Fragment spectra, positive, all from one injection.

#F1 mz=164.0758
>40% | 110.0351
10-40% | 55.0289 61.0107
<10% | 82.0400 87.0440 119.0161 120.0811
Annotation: Peaks explained: 119.0161 C4H7O2S+, 61.0107 C2H5S+. Ion formula probably C6H14NO2S+. Much of the strong signal is not assigned to this ion. It comes off at 92 s.

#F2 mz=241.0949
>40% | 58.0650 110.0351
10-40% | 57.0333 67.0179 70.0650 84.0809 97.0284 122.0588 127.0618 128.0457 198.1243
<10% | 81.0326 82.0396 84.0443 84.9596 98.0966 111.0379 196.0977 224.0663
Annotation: Formula candidates: C9H13N4O4+ (score 0.87, explains 89%). The first would be C9H12N4O4 as [M+H]+. If C9H13N4O4+: peaks explained: 110.0351 C4H4N3O+, 70.0650 C4H8N+, 58.0650 C3H8N+. It comes off at 93 s.

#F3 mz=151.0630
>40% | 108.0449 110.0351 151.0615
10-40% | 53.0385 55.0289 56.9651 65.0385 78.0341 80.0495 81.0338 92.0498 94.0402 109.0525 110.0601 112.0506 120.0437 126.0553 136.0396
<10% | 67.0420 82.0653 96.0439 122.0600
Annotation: Neutral losses: C2H2O to 109.0525. Peaks explained: 112.0506 C4H6N3O+, 110.0351 C4H4N3O+, 94.0402 C4H4N3+, 80.0495 C5H6N+, 55.0289 C2H3N2+, 53.0385 C4H5+. Ion formula probably C6H7N4O+. It comes off at 94 s.

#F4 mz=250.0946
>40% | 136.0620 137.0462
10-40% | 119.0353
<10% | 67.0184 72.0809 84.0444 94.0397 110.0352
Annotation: Assigned ions: 137.0462 C5H5N4O+, 136.0620 C5H6N5+, 119.0353 C5H3N4+, 110.0352 C4H4N3O+, 84.0444 C4H6NO+, 67.0184 C4H3O+. Ion C10H12N5O3+, likely [M+H]+ of C10H11N5O3; structure open. It comes off at 95 s.
Ranked candidates for C10H11N5O3 [M+H]+: Nc1ncnc2c1ncn2C1OC(CO)C2OC21: 11%; Nc1ncnc2c1ncn2C1C=C(O)C(CO)O1 (in silico): 7%; Nc1ncnc2c1ncn2C1OC(CO)=CC1O: 6%; 2-(6-aminopurin-9-yl)-5-methylideneoxolane-3,4-diol, C=C1OC(n2cnc3c(N)ncnc32)C(O)C1O: 3%; something else: 73%

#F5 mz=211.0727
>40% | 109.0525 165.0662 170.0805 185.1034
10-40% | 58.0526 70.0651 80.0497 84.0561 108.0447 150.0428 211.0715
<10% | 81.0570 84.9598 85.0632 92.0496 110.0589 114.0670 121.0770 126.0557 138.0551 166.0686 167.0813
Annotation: Neutral losses: CH2O2 to 165.0662. Assigned ions: 165.0662 C8H9N2O2+, 108.0447 C6H6NO+. Ion C9H11N2O4+, likely [M+H]+ of C9H10N2O4; structure open. Likely class: Carboxylic acids and derivatives. It comes off at 98 s.
Ranked candidates for C9H10N2O4 [M+H]+: 2-[(1-methyl-6-oxopyridine-3-carbonyl)amino]acetic acid, Cn1cc(C(=O)NCC(=O)O)ccc1=O: 23%; something else: 77%

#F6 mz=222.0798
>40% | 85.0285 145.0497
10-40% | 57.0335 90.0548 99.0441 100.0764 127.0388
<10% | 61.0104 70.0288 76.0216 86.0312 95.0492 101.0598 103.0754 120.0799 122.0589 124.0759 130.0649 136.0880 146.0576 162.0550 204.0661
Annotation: Formula candidates: C8H16NO4S+ (score 0.79, explains 83%). The first would be C8H15NO4S as [M+H]+. If C8H16NO4S+: main product ions: 145.0497 C6H9O4+, 127.0388 C6H7O3+, 85.0285 C4H5O2+, 57.0335 C3H5O+. It comes off at 99 s.

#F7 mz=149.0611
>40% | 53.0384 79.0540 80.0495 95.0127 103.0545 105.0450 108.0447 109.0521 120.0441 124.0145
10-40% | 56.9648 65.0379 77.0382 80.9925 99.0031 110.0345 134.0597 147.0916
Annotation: Neutral losses: CH2O2 to 103.0545. Ion formula probably C9H9O2+. A better scan would help confirm this. Much of the strong signal is not assigned to this ion. It comes off at 99 s.

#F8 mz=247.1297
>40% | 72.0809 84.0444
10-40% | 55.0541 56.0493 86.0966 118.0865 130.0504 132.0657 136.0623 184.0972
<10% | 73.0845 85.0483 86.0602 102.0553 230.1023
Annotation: Neutral losses: C5H7NO3 to 118.0865. Peaks explained: 136.0623 C4H10NO4+, 84.0444 C4H6NO+, 72.0809 C4H10N+. Tentatively gamma-glutamylvaline, CC(C)C(NC(=O)CCC(N)C(=O)O)C(=O)O (C10H18N2O5, [M+H]+). It comes off at 101 s.
Ranked candidates for C10H18N2O5 [M+H]+: gamma-glutamylvaline, CC(C)C(NC(=O)CCC(N)C(=O)O)C(=O)O: 68%; 2-amino-5-[[(1S)-1-carboxybutyl]amino]-5-oxopentanoic acid, CCCC(NC(=O)CCC(N)C(=O)O)C(=O)O: 4%; something else: 28%

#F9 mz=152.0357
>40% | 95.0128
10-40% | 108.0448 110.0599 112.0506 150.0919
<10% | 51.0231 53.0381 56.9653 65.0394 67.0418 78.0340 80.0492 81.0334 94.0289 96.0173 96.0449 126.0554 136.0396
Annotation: Neutral losses: CO2 to 108.0448. Tentatively N-(2-furoyl)glycine, O=C(O)CNC(=O)c1ccco1 (C7H7NO4, [M+H-H2O]+). This ion alone may not settle the call. It comes off at 104 s.

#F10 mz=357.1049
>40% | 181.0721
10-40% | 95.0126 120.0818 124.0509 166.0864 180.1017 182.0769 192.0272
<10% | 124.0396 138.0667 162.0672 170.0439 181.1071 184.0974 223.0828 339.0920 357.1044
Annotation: Neutral losses: C6H8O6 to 181.0721. Formula candidates: C13H17N4O8+ (score 0.57, explains 100%); C11H22N2O9P+ (score 0.13, explains 100%). The first would be C13H16N4O8 as [M+H]+. If C13H17N4O8+: main product ions: 180.1017 C10H14NO2+, 124.0509 C5H6N3O+. It comes off at 105 s.

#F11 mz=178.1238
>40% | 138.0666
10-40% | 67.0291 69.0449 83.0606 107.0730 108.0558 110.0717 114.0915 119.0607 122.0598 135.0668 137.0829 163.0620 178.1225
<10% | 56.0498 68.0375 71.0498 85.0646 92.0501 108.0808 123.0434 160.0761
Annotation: Neutral losses: C4H8 to 122.0598. Main product ions: 122.0598 C7H8NO+, 114.0915 C6H12NO+, 92.0501 C6H6N+, 85.0646 C5H9O+, 71.0498 C4H7O+, 56.0498 C3H6N+. Ion formula probably C11H16NO+. Much of the strong signal is not assigned to this ion. It comes off at 106 s.

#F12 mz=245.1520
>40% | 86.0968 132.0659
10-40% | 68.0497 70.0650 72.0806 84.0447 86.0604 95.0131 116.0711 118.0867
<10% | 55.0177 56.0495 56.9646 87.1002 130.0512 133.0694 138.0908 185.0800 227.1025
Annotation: Fragment formulas: 132.0659 C5H10NO3+, 86.0968 C5H12N+. [M+H]+ of C11H20N2O4; a weak lead is CC(C)CC(N)C(=O)N1CC(O)CC1C(=O)O or something close to it. Likely class: Carboxylic acids and derivatives. It comes off at 107 s.
Ranked candidates for C11H20N2O4 [M+H]+: CC(C)CC(N)C(=O)N1CC(O)CC1C(=O)O: 65%; isoleucyl-hydroxyproline, CCC(C)C(N)C(=O)N1CC(O)CC1C(=O)O: 13%; something else: 22%

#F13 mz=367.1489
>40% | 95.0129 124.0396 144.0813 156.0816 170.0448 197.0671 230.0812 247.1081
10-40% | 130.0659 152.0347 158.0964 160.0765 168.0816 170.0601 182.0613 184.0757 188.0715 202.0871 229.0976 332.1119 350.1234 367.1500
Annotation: Likely calcium adduct ion: CaC14H31O6S+. It comes off at 108 s.

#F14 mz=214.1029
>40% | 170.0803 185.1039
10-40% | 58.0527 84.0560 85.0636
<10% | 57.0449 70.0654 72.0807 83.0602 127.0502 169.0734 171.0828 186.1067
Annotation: Fragments with one fitting formula: 72.0807 C4H10N+, 57.0449 C2H5N2+. It comes off at 110 s.

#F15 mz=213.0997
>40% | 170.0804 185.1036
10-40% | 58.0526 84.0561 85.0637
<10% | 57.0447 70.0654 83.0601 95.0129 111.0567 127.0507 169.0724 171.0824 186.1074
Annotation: Neutral losses: CO to 185.1036, C5H7NO3 to 84.0561. Fragments with one fitting formula: 111.0567 C5H7N2O+, 57.0447 C2H5N2+. Formula candidates: C8H13N4O3+ (score 0.24, explains 90%). It comes off at 110 s.

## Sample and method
Sample origin: Homo sapiens
Acquired on: impact II
Preparation in this study: Standard mixture and urine analysed by reversed-phase LC, positive electrospray ionization, Bruker impact II QTOF, data-dependent acquisition; high and low sample amounts, triplicate injections.
Sample: method: reversed-phase, positive mode; dose: High concentration; material: urine
Title: MetaboLights MTBLS1572 - GNPS Comparison of Full-Scan, Data-Dependent, and Data-Independent Acquisition Modes in Liquid Chromatography-Mass Spectrometry Based Untargeted Metabolomics.
